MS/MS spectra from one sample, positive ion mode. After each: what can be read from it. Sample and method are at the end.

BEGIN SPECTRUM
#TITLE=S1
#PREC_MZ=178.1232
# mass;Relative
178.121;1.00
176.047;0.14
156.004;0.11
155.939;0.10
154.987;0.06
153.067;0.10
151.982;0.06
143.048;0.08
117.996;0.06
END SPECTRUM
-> Tentative composition C11H16NO+. A better scan would help confirm this. Elutes at 6.0 min.

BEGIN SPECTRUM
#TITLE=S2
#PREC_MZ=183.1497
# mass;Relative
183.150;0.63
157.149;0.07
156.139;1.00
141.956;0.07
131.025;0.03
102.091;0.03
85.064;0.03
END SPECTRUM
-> C10H19N2O+; most likely C10H18N2O as [M+H]+. No structure assigned. A better scan would help confirm this. Confidence 0.90. Elutes at 5.0 min.
Assigned peaks: 156.139 = C9H18NO+; 183.150 = C10H19N2O+ (precursor)

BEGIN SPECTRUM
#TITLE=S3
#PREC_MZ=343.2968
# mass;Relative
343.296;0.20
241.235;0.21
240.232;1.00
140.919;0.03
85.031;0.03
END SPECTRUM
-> The ion is C19H39N2O3+. Likely class: Carboxylic acids and derivatives. A better scan would help confirm this. Confidence 0.97. Elutes at 6.8 min.
Assigned peaks: 240.232 = C15H30NO+; 343.296 = C19H39N2O3+ (precursor)

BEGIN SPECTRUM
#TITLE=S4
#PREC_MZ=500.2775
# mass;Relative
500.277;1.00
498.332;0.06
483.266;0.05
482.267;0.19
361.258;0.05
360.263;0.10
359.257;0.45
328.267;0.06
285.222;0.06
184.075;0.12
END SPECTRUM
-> Tentative composition C25H43NO7P+. Likely class: Glycerophospholipids. Confidence 0.85. Elutes at 7.8 min.
Assigned peaks: 184.075 = C12H10NO+; 285.222 = C20H29O+; 359.257 = C23H35O3+; 482.267 = C25H41NO6P+; 500.277 = C25H43NO7P+ (precursor)

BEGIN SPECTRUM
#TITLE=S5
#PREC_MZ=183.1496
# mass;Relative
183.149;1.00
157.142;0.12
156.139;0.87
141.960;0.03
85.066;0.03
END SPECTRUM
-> The ion is C10H19N2O+. A better scan would help confirm this. Elutes at 5.0 min.

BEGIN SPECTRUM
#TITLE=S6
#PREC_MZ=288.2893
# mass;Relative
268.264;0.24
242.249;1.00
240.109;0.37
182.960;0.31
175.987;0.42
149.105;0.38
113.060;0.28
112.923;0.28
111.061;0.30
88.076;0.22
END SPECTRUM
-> Not annotated. Elutes at 7.0 min.

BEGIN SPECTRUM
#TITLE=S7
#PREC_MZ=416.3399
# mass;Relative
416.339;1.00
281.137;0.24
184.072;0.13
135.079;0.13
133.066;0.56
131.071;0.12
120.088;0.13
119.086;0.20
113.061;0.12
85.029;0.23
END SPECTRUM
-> No confident match or formula. Elutes at 8.0 min.

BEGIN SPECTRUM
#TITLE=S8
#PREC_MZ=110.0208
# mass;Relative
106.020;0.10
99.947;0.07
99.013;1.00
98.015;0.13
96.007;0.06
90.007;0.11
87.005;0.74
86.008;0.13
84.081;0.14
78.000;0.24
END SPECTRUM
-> Unknown. Elutes at 5.1 min.

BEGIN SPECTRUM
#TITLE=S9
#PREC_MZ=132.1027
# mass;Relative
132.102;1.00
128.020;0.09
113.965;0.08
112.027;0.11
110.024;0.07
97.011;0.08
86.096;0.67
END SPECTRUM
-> C6H14NO2+; most likely C6H13NO2 as [M+H]+. No structure assigned. A better scan would help confirm this. Confidence 0.74. Elutes at 5.4 min.
Chance of each structure for C6H13NO2 [M+H]+: Leucine, CC(C)CC(N)C(=O)O, p=0.46; Isoleucine, CCC(C)C(N)C(=O)O, p=0.04; not listed, p=0.50
Assigned peaks: 86.096 = C5H12N+; 132.102 = C6H14NO2+ (precursor)

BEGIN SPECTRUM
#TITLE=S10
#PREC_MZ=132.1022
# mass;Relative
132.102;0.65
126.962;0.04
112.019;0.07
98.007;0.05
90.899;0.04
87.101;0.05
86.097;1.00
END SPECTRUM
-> [M+H]+ of C6H13NO2; a weak lead is Leucine, CC(C)CC(N)C(=O)O or something close to it. Likely class: Carboxylic acids and derivatives. A better scan would help confirm this. Confidence 0.59. Elutes at 8.2 min.
Chance of each structure for C6H13NO2 [M+H]+: Leucine, CC(C)CC(N)C(=O)O, p=0.59; Isoleucine, CCC(C)C(N)C(=O)O, p=0.05; not listed, p=0.36
Assigned peaks: 86.097 = C5H12N+; 132.102 = C6H14NO2+ (precursor)

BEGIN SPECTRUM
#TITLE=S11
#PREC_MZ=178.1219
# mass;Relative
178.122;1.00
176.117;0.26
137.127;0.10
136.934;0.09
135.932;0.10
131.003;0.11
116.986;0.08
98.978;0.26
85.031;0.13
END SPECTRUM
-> Tentative composition C11H16NO+. A better scan would help confirm this. Elutes at 7.1 min.

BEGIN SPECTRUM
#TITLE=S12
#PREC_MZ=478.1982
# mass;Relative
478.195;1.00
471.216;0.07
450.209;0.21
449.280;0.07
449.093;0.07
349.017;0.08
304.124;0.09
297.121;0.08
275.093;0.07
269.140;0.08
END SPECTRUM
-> Tentative composition C26H28N3O6+. A better scan would help confirm this. Elutes at 7.1 min.

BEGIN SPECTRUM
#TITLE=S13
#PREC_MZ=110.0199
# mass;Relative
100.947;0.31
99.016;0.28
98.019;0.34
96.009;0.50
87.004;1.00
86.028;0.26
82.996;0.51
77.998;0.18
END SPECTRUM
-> Probably not a sample metabolite as such: magnesium adduct ion, MgC2H7O2Na+. Confidence 0.81. Elutes at 6.6 min.

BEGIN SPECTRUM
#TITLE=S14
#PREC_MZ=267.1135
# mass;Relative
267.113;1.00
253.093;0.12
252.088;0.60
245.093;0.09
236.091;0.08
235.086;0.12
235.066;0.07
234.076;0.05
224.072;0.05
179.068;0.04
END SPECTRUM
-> C16H15N2O2+; most likely C16H14N2O2 as [M+H]+. No structure assigned. A better scan would help confirm this. Confidence 0.89. Elutes at 7.6 min.
Chance of each structure for C16H14N2O2 [M+H]+: COc1ccc(C=C(C#N)c2cccnc2)cc1OC, p=0.33; not listed, p=0.67
Assigned peaks: 235.086 = C15H11N2O+; 252.088 = C15H12N2O2+•; 267.113 = C16H15N2O2+ (precursor)

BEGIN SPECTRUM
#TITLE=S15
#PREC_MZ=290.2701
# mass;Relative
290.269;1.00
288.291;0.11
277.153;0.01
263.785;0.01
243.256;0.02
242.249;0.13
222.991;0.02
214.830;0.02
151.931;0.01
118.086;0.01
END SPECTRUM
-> Tentative composition C16H36NO3+. A better scan would help confirm this. Elutes at 6.9 min.

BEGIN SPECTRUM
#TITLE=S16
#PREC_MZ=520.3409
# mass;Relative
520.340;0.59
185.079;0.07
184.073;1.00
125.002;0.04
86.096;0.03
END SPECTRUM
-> Likely the lipid LPC 18:2 (C26H50NO7P, [M+H]+). Confidence 0.83. Elutes at 8.1 min.
Assigned peaks: 184.073 = C5H15NO4P+; 520.340 = C26H51NO7P+ (precursor)

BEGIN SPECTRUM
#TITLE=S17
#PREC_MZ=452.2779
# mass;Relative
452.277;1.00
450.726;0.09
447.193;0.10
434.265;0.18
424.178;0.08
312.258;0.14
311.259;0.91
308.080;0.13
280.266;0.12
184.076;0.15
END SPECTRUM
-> Tentative composition C21H43NO7P+. Elutes at 7.9 min.

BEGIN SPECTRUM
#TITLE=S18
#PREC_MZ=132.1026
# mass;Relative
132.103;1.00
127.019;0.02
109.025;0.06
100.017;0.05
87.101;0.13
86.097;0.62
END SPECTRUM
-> Tentative composition C6H14NO2+. A better scan would help confirm this. Confidence 0.66. Elutes at 7.0 min.
Chance of each structure for C6H13NO2 [M+H]+: Leucine, CC(C)CC(N)C(=O)O, p=0.39; Isoleucine, CCC(C)C(N)C(=O)O, p=0.04; not listed, p=0.57
Assigned peaks: 86.097 = C5H12N+; 132.103 = C6H14NO2+ (precursor)

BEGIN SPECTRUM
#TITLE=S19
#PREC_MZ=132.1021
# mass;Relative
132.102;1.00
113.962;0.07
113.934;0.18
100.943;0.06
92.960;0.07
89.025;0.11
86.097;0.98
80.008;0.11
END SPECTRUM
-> The ion is C6H14NO2+. A better scan would help confirm this. Elutes at 5.9 min.

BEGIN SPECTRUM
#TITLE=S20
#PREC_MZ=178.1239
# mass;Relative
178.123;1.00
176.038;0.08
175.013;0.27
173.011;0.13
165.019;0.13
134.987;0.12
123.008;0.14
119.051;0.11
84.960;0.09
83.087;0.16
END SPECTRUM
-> Tentative composition C11H16NO+. A better scan would help confirm this. Elutes at 4.9 min.

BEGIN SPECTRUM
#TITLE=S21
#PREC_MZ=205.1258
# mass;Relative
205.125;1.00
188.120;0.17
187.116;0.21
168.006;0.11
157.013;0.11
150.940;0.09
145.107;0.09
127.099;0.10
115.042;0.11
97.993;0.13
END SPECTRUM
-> Tentative composition C10H21O2S+. A better scan would help confirm this. Elutes at 5.7 min.

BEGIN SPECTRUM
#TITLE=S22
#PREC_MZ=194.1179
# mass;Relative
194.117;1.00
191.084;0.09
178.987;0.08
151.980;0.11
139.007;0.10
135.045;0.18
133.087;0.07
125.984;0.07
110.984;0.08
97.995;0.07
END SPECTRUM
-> Tentative composition C11H16NO2+. A better scan would help confirm this. Elutes at 7.5 min.

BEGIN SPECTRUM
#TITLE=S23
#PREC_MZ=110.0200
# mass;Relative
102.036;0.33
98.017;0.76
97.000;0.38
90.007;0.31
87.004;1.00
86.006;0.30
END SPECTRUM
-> Probably not a sample metabolite as such: magnesium adduct ion, MgC2H7O2Na+. A better scan would help confirm this. Confidence 0.79. Elutes at 6.1 min.

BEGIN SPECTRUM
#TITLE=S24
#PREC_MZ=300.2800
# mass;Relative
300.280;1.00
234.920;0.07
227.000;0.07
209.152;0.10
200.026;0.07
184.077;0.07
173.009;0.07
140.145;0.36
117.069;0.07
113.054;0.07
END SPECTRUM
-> No annotation. Elutes at 5.4 min.

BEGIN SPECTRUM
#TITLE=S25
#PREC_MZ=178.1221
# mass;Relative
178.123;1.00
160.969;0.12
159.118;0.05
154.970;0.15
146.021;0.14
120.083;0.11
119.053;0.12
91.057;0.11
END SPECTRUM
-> The ion is C11H16NO+. A better scan would help confirm this. Elutes at 5.4 min.

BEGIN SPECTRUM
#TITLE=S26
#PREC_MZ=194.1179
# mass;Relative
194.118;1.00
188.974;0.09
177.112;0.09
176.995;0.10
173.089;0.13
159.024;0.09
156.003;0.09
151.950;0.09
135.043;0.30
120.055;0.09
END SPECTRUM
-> Tentative composition C11H16NO2+. Elutes at 6.4 min.

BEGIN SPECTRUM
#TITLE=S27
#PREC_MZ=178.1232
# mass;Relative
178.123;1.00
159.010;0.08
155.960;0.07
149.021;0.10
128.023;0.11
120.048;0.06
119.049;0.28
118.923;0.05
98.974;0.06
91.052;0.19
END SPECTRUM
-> Tentative composition C11H16NO+. Elutes at 6.5 min.

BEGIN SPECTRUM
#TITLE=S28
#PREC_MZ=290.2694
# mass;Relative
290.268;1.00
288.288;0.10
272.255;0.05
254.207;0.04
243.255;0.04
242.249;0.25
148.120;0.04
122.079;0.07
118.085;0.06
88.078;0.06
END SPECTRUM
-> Tentative composition C16H36NO3+. Elutes at 6.9 min.

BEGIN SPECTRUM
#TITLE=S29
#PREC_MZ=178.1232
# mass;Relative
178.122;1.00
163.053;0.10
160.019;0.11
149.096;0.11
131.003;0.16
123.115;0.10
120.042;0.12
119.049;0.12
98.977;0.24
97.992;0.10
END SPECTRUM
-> Tentative composition C11H16NO+. A better scan would help confirm this. Elutes at 4.9 min.

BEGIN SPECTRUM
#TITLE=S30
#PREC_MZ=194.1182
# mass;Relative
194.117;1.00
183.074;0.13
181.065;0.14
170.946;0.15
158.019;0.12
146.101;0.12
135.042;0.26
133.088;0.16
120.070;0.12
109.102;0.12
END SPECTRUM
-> Tentative composition C11H16NO2+. A better scan would help confirm this. Some main peaks are unassigned, so the spectrum may be mixed. Elutes at 5.3 min.

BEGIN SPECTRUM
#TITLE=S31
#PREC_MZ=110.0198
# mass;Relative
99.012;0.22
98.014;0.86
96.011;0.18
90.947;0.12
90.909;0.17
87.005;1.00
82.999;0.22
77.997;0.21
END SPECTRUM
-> Probably not a sample metabolite as such: magnesium adduct ion, MgC2H7O2Na+. Confidence 0.81. Elutes at 5.7 min.

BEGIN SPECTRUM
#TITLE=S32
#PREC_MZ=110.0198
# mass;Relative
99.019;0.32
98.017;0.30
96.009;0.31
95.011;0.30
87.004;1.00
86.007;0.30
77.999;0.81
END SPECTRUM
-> Probably not a sample metabolite as such: magnesium adduct ion, MgC2H7O2Na+. A better scan would help confirm this. Confidence 0.79. Elutes at 5.1 min.

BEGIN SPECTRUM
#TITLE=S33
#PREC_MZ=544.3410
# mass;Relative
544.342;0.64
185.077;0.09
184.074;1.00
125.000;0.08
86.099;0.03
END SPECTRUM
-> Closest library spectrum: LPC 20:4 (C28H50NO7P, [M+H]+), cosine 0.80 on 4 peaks; too weak to name it. Elutes at 8.1 min.

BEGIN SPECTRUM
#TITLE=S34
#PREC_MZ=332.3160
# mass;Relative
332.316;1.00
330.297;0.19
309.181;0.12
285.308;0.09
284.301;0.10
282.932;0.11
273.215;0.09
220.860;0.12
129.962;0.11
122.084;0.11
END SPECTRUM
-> Tentative composition C19H42NO3+. Elutes at 8.2 min.

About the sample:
MS platform: maXis
Run type: pooled QC
Dataset: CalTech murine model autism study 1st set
